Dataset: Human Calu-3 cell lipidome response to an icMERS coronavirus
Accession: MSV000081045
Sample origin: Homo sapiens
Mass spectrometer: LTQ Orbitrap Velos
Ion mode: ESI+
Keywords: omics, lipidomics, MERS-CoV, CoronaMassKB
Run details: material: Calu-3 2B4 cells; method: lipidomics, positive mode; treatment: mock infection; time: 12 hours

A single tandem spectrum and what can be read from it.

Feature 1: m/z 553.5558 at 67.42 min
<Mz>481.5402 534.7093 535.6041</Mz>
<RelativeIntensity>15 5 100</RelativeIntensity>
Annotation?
Likely inorganic or metal-containing ion. This scan alone may not settle the call. Estimated probability 0.78.
